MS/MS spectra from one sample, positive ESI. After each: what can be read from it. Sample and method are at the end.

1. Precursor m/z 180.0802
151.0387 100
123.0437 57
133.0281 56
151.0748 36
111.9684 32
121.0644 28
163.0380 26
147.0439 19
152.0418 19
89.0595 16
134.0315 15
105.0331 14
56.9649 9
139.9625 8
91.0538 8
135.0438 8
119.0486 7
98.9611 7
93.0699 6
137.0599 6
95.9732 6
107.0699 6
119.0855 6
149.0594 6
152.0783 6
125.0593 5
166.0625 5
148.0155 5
Low-mass fragments fit 137.0599 C8H9O2+, 107.0699 C4H11O3+, 89.0595 C4H9O2+. Possible markers: 89.0595 (polyethylene glycol unit). Retention time: 8.4 min.

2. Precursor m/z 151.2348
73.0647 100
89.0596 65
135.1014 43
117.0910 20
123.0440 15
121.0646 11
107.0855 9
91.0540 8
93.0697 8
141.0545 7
Unassigned. Retention time: 8.4 min.

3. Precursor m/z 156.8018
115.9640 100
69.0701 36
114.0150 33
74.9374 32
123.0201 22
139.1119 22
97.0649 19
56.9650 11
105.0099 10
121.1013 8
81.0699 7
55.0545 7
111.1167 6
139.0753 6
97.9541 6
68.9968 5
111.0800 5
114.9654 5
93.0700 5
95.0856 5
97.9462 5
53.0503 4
No confident match or formula. Retention time: 8.4 min.

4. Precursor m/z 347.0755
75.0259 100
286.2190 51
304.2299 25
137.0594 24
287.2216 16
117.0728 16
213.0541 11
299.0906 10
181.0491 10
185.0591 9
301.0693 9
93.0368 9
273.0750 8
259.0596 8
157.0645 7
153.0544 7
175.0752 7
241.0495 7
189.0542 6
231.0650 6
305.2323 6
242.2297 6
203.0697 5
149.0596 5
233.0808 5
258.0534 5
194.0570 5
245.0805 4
Ion formula probably C17H15O8+. Much of the strong signal is not assigned to this ion. Retention time: 8.4 min.

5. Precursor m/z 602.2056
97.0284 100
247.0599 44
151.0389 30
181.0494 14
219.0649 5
Tentatively COc1cc(OC2OC(CO)C(O)C(O)C2OC2OCC(O)(COC(=O)c3ccc(O)c(OC)c3)C2O)ccc1O or a related isomer (C26H32O15, [M+NH4]+). Likely class: Tannins. Retention time: 8.4 min.
Chance of each structure for C26H32O15 [M+NH4]+: 0.21 COc1cc(OC2OC(CO)C(O)C(O)C2OC2OCC(O)(COC(=O)c3ccc(O)c(OC)c3)C2O)ccc1O | 0.14 COc1cc(C(=O)OCC2(O)COC(OC3C(Oc4ccc(O)cc4OC)OC(CO)C(O)C3O)C2O)ccc1O | 0.04 COc1cc(OC2OC(COC3OCC(O)(COC(=O)c4ccc(O)c(OC)c4)C3O)C(O)C(O)C2O)ccc1O | 0.61 something else
Peaks: m/z 97.0284 C5H5O2+ | m/z 151.0389 C8H7O3+ | m/z 181.0494 C9H9O4+ | m/z 219.0649 C12H11O4+ | m/z 247.0599 C13H11O5+

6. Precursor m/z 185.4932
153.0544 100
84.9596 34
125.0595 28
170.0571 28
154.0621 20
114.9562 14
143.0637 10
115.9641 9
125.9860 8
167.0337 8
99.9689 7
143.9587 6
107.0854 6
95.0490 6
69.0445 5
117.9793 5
Unknown. Retention time: 8.5 min.

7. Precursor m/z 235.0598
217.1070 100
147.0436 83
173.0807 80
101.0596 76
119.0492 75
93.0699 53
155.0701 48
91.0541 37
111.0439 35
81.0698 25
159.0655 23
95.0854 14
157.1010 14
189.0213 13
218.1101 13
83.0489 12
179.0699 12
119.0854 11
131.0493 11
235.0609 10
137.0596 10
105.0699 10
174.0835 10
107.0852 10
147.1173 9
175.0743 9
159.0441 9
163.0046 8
Ion formula probably C12H11O5+. Retention time: 8.5 min.

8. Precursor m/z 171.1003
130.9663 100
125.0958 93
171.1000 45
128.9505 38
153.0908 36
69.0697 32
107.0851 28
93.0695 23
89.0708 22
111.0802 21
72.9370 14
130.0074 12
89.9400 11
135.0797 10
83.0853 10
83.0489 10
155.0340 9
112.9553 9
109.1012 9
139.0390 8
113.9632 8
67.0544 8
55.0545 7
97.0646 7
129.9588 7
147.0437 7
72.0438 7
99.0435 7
Likely formula C9H14O3 ([M+H]+, ion C9H15O3+). Retention time: 8.6 min.
Peaks: m/z 55.0545 C4H7+ | m/z 67.0544 C5H7+ | m/z 69.0697 C5H9+ | m/z 83.0489 C5H7O+ (C4H8O2 lost) | m/z 83.0853 C6H11+ (C3H4O3 lost) | m/z 93.0695 C7H9+ (C2H6O3 lost) | m/z 97.0646 C6H9O+ (C3H6O2 lost) | m/z 99.0435 C5H7O2+ (C4H8O lost) | m/z 107.0851 C8H11+ (CH2O2 + H2O lost) | m/z 109.1012 C8H13+ (CH2O3 lost) | m/z 111.0802 C7H11O+ (C2H4O2 lost) | m/z 125.0958 C8H13O+ (CH2O2 lost) | m/z 135.0797 C9H11O+ (2 H2O lost) | m/z 153.0908 C9H13O2+ (H2O lost) | m/z 171.1000 C9H15O3+ precursor

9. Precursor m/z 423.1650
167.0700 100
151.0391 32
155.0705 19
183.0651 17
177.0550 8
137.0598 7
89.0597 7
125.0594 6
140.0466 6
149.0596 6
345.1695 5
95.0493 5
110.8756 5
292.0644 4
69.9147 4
Ion formula probably C21H27O9+. Retention time: 8.6 min.
Peaks: m/z 89.0597 C4H9O2+ | m/z 95.0493 C6H7O+ | m/z 125.0594 C7H9O2+ | m/z 137.0598 C8H9O2+ | m/z 149.0596 C9H9O2+ | m/z 151.0391 C8H7O3+ | m/z 155.0705 C8H11O3+ | m/z 167.0700 C9H11O3+ | m/z 177.0550 C10H9O3+ | m/z 183.0651 C9H11O4+ | m/z 345.1695 C20H25O5+ (CH2O4 lost)

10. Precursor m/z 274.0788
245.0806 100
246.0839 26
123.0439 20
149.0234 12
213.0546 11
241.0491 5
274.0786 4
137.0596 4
Likely formula C15H12O5 ([M+H]+, ion C15H13O5+). The selected precursor is its M+1 isotope peak. Retention time: 8.6 min.

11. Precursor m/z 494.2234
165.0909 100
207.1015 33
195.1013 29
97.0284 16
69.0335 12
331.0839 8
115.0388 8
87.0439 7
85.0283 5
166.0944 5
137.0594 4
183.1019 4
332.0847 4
Low-mass fragments fit 115.0388 C5H7O3+, 97.0284 C5H5O2+, 87.0439 C4H7O2+, 85.0283 C4H5O2+, 69.0335 C4H5O+. Retention time: 8.6 min.

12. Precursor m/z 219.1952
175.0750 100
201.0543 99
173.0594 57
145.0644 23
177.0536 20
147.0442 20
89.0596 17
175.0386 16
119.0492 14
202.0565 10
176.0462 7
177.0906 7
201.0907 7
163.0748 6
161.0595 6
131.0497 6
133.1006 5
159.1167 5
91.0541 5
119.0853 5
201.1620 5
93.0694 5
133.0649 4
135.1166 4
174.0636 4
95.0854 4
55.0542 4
Ion formula probably C12H27O3+. A better scan would help confirm this. Much of the strong signal is not assigned to this ion. Retention time: 8.7 min.

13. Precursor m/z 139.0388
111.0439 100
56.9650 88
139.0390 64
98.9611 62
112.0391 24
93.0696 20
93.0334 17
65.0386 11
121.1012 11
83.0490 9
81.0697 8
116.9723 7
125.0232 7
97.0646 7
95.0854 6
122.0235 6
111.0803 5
Ion formula C7H7O3+; adduct and structure open. Retention time: 8.7 min.

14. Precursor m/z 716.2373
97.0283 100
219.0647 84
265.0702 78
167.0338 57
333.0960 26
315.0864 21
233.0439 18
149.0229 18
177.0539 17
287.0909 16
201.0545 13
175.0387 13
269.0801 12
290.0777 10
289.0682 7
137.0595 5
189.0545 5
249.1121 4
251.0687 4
Tentative formulas, best first: C31H42NO18+ (97% of fragment height). If right, neutral C31H38O18, [M+NH4]+. Under C31H42NO18+: fragment formulas: 333.0960 C17H17O7+, 315.0864 C17H15O6+, 287.0909 C16H15O5+, 269.0801 C16H13O4+, 265.0702 C13H13O6+, 251.0687 C16H11O3+, 249.1121 C14H17O4+, 233.0439 C12H9O5+, 219.0647 C12H11O4+, 201.0545 C12H9O3+, 189.0545 C11H9O3+, 177.0539 C10H9O3+, 175.0387 C10H7O3+, 167.0338 C8H7O4+, 149.0229 C8H5O3+, 137.0595 C8H9O2+, 97.0283 C5H5O2+. Retention time: 8.7 min.

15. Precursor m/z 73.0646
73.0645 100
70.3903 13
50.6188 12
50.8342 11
Ion formula C4H9O+; adduct and structure open. A better scan would help confirm this. Retention time: 8.7 min.

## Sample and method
Organisms in the study include: Aspergillaceae sp., Meruliaceae sp.
MS platform: Q Exactive Plus
Material: unwetted wood shavings
Extract: 50/50 methanol/water
Data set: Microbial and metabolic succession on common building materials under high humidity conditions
